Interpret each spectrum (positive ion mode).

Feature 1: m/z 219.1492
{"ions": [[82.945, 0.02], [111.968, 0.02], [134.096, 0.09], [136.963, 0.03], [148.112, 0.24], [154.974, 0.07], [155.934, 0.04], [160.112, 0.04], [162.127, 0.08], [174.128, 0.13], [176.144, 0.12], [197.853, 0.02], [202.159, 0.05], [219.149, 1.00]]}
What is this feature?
Ion C13H19N2O+, likely [M+H]+ of C13H18N2O; structure open. Elutes at 8.5 min.
Peak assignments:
  134.096 C9H12N+ (C4H7NO lost)
  148.112 C10H14N+ (C3H5NO lost)
  160.112 C11H14N+ (C2H5NO lost)
  162.127 C11H16N+ (C2H3NO lost)
  174.128 C12H16N+ (CH3NO lost)
  176.144 C12H18N+ (HNCO lost)
  219.149 C13H19N2O+ (precursor)

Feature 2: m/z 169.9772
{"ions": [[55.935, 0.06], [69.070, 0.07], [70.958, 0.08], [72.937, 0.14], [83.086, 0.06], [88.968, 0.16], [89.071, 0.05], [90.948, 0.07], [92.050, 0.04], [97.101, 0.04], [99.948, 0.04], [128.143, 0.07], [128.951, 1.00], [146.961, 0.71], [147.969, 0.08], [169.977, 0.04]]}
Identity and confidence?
Likely inorganic or metal-containing ion. Elutes at 8.6 min.

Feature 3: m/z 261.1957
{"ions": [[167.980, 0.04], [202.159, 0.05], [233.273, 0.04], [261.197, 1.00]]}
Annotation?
Ion C16H25N2O+, likely [M+H]+ of C16H24N2O; structure open. Elutes at 8.6 min.

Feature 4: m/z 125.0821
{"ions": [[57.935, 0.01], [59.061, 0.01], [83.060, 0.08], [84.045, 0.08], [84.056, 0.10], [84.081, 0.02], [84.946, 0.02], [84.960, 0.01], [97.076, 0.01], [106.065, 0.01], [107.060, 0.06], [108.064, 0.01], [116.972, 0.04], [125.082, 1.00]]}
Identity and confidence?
Best ion formula, uncertain: C5H9N4+. Elutes at 8.6 min.

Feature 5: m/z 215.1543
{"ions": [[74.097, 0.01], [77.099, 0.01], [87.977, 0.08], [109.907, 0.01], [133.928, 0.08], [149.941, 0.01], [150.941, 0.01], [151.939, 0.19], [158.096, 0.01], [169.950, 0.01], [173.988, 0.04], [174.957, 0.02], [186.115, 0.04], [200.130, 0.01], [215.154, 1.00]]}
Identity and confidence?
Likely inorganic or metal-containing ion. Elutes at 8.6 min.

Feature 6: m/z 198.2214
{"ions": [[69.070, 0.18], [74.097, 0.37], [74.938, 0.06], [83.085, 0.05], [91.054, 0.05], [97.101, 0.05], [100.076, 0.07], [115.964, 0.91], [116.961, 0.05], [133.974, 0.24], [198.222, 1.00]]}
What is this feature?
Ion C13H28N+, likely [M+H]+ of C13H27N; structure open. Elutes at 8.6 min.

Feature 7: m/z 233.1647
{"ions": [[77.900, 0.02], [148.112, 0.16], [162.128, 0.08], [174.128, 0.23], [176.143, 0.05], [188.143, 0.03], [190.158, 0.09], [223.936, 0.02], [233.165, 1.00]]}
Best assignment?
Ion C14H21N2O+, likely [M+H]+ of C14H20N2O; structure open. Elutes at 8.6 min.
Peak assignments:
  148.112 C10H14N+ (C4H7NO lost)
  162.128 C11H16N+ (C3H5NO lost)
  174.128 C12H16N+ (C2H5NO lost)
  176.143 C12H18N+ (C2H3NO lost)
  188.143 C13H18N+ (CH3NO lost)
  190.158 C13H20N+ (HNCO lost)
  233.165 C14H21N2O+ (precursor)

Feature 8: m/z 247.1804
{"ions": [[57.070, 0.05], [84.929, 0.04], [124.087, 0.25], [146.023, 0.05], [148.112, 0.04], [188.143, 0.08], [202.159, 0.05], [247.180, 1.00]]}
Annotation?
Best ion formula, uncertain: C15H23N2O+. A better scan would help confirm this. Elutes at 8.6 min.

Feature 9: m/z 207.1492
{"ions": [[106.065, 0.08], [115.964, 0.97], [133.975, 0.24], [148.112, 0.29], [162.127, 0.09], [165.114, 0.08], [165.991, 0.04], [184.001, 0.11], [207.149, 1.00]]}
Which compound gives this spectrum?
Small ions: 165.114 C8H13N4+, 162.127 C11H16N+, 148.112 C10H14N+, 106.065 C7H8N+. No formula scored well. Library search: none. Elutes at 8.6 min.

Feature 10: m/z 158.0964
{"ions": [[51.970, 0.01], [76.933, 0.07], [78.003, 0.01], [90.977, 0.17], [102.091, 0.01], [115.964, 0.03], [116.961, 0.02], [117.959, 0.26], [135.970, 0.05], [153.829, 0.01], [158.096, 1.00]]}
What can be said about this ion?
Likely inorganic or metal-containing ion. A better scan would help confirm this. Elutes at 8.7 min.

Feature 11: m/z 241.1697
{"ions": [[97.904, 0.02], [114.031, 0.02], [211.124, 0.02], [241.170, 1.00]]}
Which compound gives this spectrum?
Best ion formula, uncertain: C16H21N2+. Elutes at 8.7 min.

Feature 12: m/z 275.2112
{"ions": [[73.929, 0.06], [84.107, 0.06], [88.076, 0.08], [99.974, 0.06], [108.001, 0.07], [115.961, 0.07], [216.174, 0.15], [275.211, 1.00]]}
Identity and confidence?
Ion C17H27N2O+, likely [M+H]+ of C17H26N2O; structure open. Elutes at 8.7 min.

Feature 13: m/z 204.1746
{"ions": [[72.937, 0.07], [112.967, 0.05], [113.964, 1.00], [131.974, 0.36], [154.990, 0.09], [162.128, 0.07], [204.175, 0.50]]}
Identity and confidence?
Best ion formula, uncertain: C14H22N+. This spectrum alone may not be enough to confirm it. Some main peaks are unassigned, so the spectrum may be mixed. Elutes at 8.7 min.

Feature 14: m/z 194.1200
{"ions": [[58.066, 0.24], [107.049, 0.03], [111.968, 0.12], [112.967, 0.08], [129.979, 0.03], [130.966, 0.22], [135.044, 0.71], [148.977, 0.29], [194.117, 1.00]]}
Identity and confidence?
Ion C11H16NO2+, likely [M+H]+ of C11H15NO2; structure open. Elutes at 8.7 min.
Peak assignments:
  58.066 C3H8N+
  107.049 C7H7O+ (C4H9NO lost)
  135.044 C8H7O2+ (C3H9N lost)
  194.117 C11H16NO2+ (precursor)
Structure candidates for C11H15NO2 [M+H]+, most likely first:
  Butyl 4-aminobenzoate, CCCCOC(=O)c1ccc(N)cc1: 7%
  CNC(C)Cc1cccc(C(=O)O)c1 (in silico): 3%
  1,3-Benzodioxolylbutanamine, CCC(N)Cc1ccc2c(c1)OCO2: 3%
  other: 87%

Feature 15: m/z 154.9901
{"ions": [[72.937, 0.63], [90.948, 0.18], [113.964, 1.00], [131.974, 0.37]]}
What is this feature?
Likely inorganic or metal-containing ion. Elutes at 8.7 min.

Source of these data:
Organism: Rattus norvegicus
Acquired on: Q Exactive
Material: cecum
Method: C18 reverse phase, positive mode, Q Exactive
Setting: site MI
Extract: 50% MeOH
Dataset: CMI - SEED - Cecum Metabolomics
